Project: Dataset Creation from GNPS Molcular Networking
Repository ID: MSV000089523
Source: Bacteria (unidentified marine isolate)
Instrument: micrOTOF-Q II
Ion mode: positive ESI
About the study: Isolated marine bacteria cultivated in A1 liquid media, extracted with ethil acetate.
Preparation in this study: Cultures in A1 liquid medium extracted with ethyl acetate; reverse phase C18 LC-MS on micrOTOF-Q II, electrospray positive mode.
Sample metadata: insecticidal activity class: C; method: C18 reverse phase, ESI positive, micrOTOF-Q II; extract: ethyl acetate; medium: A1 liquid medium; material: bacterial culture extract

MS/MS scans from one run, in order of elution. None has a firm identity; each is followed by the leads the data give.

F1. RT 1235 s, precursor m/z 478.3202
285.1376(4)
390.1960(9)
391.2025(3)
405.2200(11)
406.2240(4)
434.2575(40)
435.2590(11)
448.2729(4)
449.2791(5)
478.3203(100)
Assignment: [M+H]+ of C33H39N3; best candidate, uncertain: CCN=C1C=CC(=C(c2ccc(N(CC)CC)cc2)c2ccc(N(CC)CC)cc2)c2ccccc21. Likely class: Benzene and substituted derivatives.
Fragment ions: 478.3203 = C33H40N3+ (precursor) | 448.2729 = C31H34N3+ | 434.2575 = C30H32N3+ | 285.1376 = C20H17N2+
Candidates, with the chance of each: CCN=C1C=CC(=C(c2ccc(N(CC)CC)cc2)c2ccc(N(CC)CC)cc2)c2ccccc21 as [M+H]+ (57%) | cascade blue, CCNc1cc(C(=C2C=CC(=[N+](CC)CC)C=C2)c2ccc(N(CC)CC)cc2)cc2ccccc12 as [M]+ (5%) | CCN=C1C=C(c2ccc(N(CC)CC)cc2)C(=Cc2ccc(N(CC)CC)cc2)c2ccccc21 as [M+H]+ (5%) | something else (33%)

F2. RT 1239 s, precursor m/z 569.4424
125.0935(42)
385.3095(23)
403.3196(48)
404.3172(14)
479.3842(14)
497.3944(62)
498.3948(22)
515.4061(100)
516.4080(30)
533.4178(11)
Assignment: Ion C33H61O7+, likely [M+H]+ of C33H60O7; structure open.
Fragment ions: 533.4178 = C33H57O5+ | 515.4061 = C33H55O4+ | 497.3944 = C33H53O3+ | 479.3842 = C33H51O2+
Candidates for C33H60O7 [M+H]+, with the chance of each: CCCC(C)C=C(C)C(O)C(C)C=CCCC(O)C(C)C(O)C(C)C(O)C(C)C1OC(C(C)C(=O)O)CCC1C (15%) | something else (85%)

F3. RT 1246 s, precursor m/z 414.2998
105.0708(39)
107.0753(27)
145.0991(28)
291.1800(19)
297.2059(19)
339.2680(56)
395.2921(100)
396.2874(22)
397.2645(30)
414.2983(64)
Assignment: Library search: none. No confident formula. Precursor loses H2O to 396.2874, C2H5NO2 to 339.2680.

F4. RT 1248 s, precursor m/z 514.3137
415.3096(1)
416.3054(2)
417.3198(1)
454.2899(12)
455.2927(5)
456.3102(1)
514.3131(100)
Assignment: Ion C28H45NNaO6+, likely [M+Na]+ of C28H45NO6; structure open.
Fragment ions: 514.3131 = C28H45NNaO6+ (precursor) | 454.2899 = C26H41NNaO4+

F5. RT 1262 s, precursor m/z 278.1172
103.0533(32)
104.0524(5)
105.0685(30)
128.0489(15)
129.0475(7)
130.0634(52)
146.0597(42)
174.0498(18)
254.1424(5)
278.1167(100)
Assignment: Ion formula probably C18H16NO2+.
Fragment ions: 278.1167 = C18H16NO2+ (precursor) | 146.0597 = C9H8NO+ | 130.0634 = C9H8N+ | 128.0489 = C9H6N+ | 105.0685 = C8H9+ | 103.0533 = C8H7+

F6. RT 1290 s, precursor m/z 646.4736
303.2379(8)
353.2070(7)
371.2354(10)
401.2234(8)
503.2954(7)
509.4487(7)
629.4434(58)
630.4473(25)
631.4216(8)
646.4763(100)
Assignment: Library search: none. No confident formula. Precursor loses NH3 to 629.4434.

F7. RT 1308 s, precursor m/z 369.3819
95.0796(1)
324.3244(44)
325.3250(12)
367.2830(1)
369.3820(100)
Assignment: Likely Stearamidopropyl dimethylamine, CCCCCCCCCCCCCCCCCC(=O)NCCCN(C)C or a close isomer (C23H48N2O, [M+H]+). Likely class: Fatty Acyls.
Fragment ions: 369.3820 = C23H49N2O+ (precursor) | 324.3244 = C21H42NO+
Candidates for C23H48N2O [M+H]+, with the chance of each: Stearamidopropyl dimethylamine, CCCCCCCCCCCCCCCCCC(=O)NCCCN(C)C (80%) | something else (20%)

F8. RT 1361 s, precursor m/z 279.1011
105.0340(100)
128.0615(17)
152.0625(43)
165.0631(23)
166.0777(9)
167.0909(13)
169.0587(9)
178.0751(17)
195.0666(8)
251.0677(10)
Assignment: Ion formula probably C18H15O3+.
Fragment ions: 251.0677 = C16H11O3+ | 105.0340 = C7H5O+

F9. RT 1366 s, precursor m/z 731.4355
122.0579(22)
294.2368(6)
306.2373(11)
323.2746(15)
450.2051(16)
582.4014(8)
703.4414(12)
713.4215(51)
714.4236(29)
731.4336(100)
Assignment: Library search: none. Candidate ion formulas, none certain: C48H57F2N2O2+ (score 0.87, explains 100%); C42H59N4O7+ (score 0.08, explains 100%). If right, neutral C48H56F2N2O2, [M+H]+. Under C48H57F2N2O2+: assigned ions: 713.4215 C48H55F2N2O+, 703.4414 C47H57F2N2O+, 122.0579 C7H8NO+. Precursor loses H2O to 713.4215, CO to 703.4414.

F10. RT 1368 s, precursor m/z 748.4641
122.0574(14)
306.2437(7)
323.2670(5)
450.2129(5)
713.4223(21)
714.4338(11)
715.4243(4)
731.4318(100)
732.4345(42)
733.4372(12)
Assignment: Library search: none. No confident formula. Precursor loses NH3 to 731.4318, H2O + NH3 to 713.4223.

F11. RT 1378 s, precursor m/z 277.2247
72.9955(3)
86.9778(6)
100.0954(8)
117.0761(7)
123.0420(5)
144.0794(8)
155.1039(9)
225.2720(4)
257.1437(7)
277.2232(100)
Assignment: Ion formula C15H30N2NaO+; adduct and structure open. Another ion of the same compound would help confirm this.

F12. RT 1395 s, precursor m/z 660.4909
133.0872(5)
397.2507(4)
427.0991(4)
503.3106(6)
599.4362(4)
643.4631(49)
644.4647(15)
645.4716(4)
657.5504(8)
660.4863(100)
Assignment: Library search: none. Candidate ion formulas, none certain: C38H66N3O6+ (score 0.12, explains 75%). Precursor loses NH3 to 643.4631.

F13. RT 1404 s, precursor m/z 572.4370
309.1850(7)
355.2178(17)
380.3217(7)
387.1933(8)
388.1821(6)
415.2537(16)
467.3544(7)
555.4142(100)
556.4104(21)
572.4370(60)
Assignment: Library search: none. No confident formula.

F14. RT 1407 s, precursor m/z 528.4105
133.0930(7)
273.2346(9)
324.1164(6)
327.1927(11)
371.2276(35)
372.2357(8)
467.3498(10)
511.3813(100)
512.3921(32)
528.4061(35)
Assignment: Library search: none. No confident formula. Precursor loses NH3 to 511.3813.

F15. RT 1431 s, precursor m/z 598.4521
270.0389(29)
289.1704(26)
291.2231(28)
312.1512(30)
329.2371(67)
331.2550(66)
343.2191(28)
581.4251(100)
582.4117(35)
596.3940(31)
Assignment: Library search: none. No confident formula. Precursor loses NH3 to 581.4251.

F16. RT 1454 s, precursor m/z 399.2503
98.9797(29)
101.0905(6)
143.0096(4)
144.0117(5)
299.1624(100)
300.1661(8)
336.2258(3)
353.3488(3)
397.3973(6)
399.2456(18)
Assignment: Ion C18H40O7P+, likely [M+H]+ of C18H39O7P; structure open. Likely class: Organic phosphoric acids and derivatives.
Fragment ions: 399.2456 = C18H40O7P+ (precursor) | 299.1624 = C12H28O6P+
Candidates for C18H39O7P [M+H]+, with the chance of each: Tri(butoxyethyl)phosphate, CCCCOC(C)OP(=O)(OC(C)OCCCC)OC(C)OCCCC (54%) | tris(1-propoxypropyl) phosphate, CCCOC(CC)OP(=O)(OC(CC)OCCC)OC(CC)OCCC (4%) | something else (42%)

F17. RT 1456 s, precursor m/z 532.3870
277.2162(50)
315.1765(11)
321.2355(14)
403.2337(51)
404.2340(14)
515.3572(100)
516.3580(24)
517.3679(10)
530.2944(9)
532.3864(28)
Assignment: [M+NH4]+ of C28H50O8; best candidate, uncertain: CC(C)(C)CC(C)(C)c1ccc(OCCOCCOCCOCCOCCOCCOCCO)cc1. Likely class: Benzene and substituted derivatives.
Fragment ions: 532.3864 = C28H54NO8+ (precursor) | 515.3572 = C28H51O8+ | 403.2337 = C20H35O8+ | 315.1765 = C16H27O6+ | 277.2162 = C18H29O2+
Candidates for C28H50O8 [M+NH4]+, with the chance of each: CC(C)(C)CC(C)(C)c1ccc(OCCOCCOCCOCCOCCOCCOCCO)cc1 (60%) | CCCCCC(C)(C)c1ccc(OCCOCCOCCOCCOCCOCCOCCO)cc1 (3%) | something else (37%)

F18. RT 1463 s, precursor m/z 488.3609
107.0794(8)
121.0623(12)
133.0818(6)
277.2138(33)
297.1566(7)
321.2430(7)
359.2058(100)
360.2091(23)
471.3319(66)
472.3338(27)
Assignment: Likely CC(C)(C)CC(C)(C)c1ccc(OCCOCCOCCOCCOCCOCCO)cc1 (C26H46O7, [M+NH4]+).
Fragment ions: 471.3319 = C26H47O7+ | 359.2058 = C18H31O7+ (*c1ccc(OCCOCCOCCOCCOCCOCCO)cc1) | 121.0623 = C8H9O+
Candidates for C26H46O7 [M+NH4]+, with the chance of each: CC(C)(C)CC(C)(C)c1ccc(OCCOCCOCCOCCOCCOCCO)cc1 (70%) | something else (30%)

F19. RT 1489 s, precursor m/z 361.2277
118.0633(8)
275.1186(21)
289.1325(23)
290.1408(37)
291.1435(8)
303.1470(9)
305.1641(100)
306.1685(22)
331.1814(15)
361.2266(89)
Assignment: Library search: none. Candidate ion formulas, none certain: C24H29N2O+ (score 0.73, explains 89%). If right, neutral C24H28N2O, [M+H]+. Under C24H29N2O+: peaks explained: 331.1814 C22H23N2O+, 305.1641 C20H21N2O+, 303.1470 C20H19N2O+, 289.1325 C19H17N2O+, 275.1186 C18H15N2O+, 118.0633 C8H8N+. Precursor loses C4H8 to 305.1641.

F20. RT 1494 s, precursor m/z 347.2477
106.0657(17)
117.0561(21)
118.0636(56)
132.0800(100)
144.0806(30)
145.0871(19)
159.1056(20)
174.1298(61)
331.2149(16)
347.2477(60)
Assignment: The ion at 174.1298 would be the monomer if this is a proton-bound dimer. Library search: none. Candidate ion formulas, none certain: C16H35N4O2S+ (score 0.10, explains 98%).

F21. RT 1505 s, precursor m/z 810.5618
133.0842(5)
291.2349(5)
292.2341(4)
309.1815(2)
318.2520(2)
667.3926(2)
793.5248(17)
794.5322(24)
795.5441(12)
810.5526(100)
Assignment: Ion C41H80NO14+, likely [M+NH4]+ of C41H76O14; structure open.
Fragment ions: 810.5526 = C41H80NO14+ (precursor) | 793.5248 = C41H77O14+ | 667.3926 = C32H59O14+ | 309.1815 = C21H25O2+ | 133.0842 = C6H13O3+
Candidates for C41H76O14 [M+NH4]+, with the chance of each: CCCCCCCCCc1ccc(OCCOCCOCCOCCOCCOCCOCCOCCOCCOCCOCCOCCOCCO)cc1 (52%) | CCC(C)CCC(CC)c1ccc(OCCOCCOCCOCCOCCOCCOCCOCCOCCOCCOCCOCCOCCO)cc1 (4%) | something else (44%)

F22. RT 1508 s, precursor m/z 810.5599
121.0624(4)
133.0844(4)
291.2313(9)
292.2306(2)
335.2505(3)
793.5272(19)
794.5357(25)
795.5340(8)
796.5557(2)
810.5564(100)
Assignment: [M+NH4]+ of C41H76O14; best candidate, uncertain: CCCCCCCCCc1ccc(OCCOCCOCCOCCOCCOCCOCCOCCOCCOCCOCCOCCOCCO)cc1.
Fragment ions: 810.5564 = C41H80NO14+ (precursor) | 793.5272 = C41H77O14+ | 291.2313 = C19H31O2+ | 133.0844 = C6H13O3+ | 121.0624 = C8H9O+
Candidates for C41H76O14 [M+NH4]+, with the chance of each: CCCCCCCCCc1ccc(OCCOCCOCCOCCOCCOCCOCCOCCOCCOCCOCCOCCOCCO)cc1 (50%) | CCC(C)CCC(CC)c1ccc(OCCOCCOCCOCCOCCOCCOCCOCCOCCOCCOCCOCCOCCO)cc1 (4%) | something else (46%)

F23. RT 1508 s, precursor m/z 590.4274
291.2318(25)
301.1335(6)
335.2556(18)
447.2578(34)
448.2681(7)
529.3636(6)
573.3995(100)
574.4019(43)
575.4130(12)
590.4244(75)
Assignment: Ion formula probably C31H60NO9+.
Fragment ions: 590.4244 = C31H60NO9+ (precursor) | 573.3995 = C31H57O9+ | 447.2578 = C22H39O9+ | 291.2318 = C19H31O2+
Candidates for C31H56O9 [M+NH4]+, with the chance of each: CCCCCCCCCc1ccc(OCCOCCOCCOCCOCCOCCOCCOCCO)cc1 (13%) | CCCCCCC(C)(C)c1ccc(OCCOCCOCCOCCOCCOCCOCCOCCO)cc1 (7%) | something else (80%)

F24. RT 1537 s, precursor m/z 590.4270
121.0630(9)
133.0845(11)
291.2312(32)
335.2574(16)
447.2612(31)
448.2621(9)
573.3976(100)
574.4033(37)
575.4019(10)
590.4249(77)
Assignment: Ion formula probably C31H60NO9+.
Fragment ions: 590.4249 = C31H60NO9+ (precursor) | 573.3976 = C31H57O9+ | 447.2612 = C22H39O9+ | 291.2312 = C19H31O2+ | 121.0630 = C8H9O+
Candidates for C31H56O9 [M+NH4]+, with the chance of each: CCCCCCCCCc1ccc(OCCOCCOCCOCCOCCOCCOCCOCCO)cc1 (13%) | CCCCCCC(C)(C)c1ccc(OCCOCCOCCOCCOCCOCCOCCOCCO)cc1 (7%) | something else (80%)

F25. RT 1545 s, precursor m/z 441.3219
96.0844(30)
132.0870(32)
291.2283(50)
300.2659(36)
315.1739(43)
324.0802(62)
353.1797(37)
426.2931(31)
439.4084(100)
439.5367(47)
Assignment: Ion formula C25H45O6+; adduct and structure open. Another ion of the same compound would help confirm this. Some main peaks are unassigned, so the spectrum may be mixed.

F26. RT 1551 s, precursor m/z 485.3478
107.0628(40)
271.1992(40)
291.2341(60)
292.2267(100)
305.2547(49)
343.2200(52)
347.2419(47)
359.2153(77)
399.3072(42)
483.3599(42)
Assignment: Ion formula C27H49O7+; adduct and structure open. Another ion of the same compound would help confirm this. Some main peaks are unassigned, so the spectrum may be mixed.

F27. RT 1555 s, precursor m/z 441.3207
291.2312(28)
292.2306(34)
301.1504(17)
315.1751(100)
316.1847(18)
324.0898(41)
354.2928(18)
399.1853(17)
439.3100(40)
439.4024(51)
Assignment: Ion formula C25H45O6+; adduct and structure open. Another ion of the same compound would help confirm this. Some main peaks are unassigned, so the spectrum may be mixed.

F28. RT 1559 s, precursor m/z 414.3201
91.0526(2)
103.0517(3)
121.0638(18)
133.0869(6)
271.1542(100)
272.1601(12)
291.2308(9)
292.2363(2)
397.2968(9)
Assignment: [M+NH4]+ of C23H40O5; a weak lead is CCCCCCC(C)(C)c1ccc(OCCOCCOCCOCCO)cc1 or something close to it.
Fragment ions: 397.2968 = C23H41O5+ | 271.1542 = C14H23O5+ | 121.0638 = C8H9O+
Candidates for C23H40O5 [M+NH4]+, with the chance of each: CCCCCCC(C)(C)c1ccc(OCCOCCOCCOCCO)cc1 (41%) | something else (59%)

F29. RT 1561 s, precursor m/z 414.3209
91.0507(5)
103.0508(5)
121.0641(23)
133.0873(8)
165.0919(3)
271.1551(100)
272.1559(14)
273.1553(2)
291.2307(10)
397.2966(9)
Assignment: [M+NH4]+ of C23H40O5; a weak lead is CCCCCCC(C)(C)c1ccc(OCCOCCOCCOCCO)cc1 or something close to it.
Fragment ions: 397.2966 = C23H41O5+ | 271.1551 = C14H23O5+ | 121.0641 = C8H9O+
Candidates for C23H40O5 [M+NH4]+, with the chance of each: CCCCCCC(C)(C)c1ccc(OCCOCCOCCOCCO)cc1 (41%) | something else (59%)

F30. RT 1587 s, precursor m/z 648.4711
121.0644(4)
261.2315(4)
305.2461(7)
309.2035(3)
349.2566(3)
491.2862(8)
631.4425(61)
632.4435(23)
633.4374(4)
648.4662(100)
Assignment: Ion C34H66NO10+, likely [M+NH4]+ of C34H62O10; structure open.
Fragment ions: 648.4662 = C34H66NO10+ (precursor) | 631.4425 = C34H63O10+ | 491.2862 = C24H43O10+ | 349.2566 = C18H37O6+ | 309.2035 = C18H29O4+ | 305.2461 = C20H33O2+ | 121.0644 = C8H9O+
Candidates for C34H62O10 [M+NH4]+, with the chance of each: CCCCCCCCCCc1ccc(OCCOCCOCCOCCOCCOCCOCCOCCOCCO)cc1 (in silico) (16%) | CCC(C)(C)c1ccc(OCCOCCOCCOCCOCCOCCOCCOCCOCCO)c(C(C)(C)CC)c1 (7%) | something else (77%)
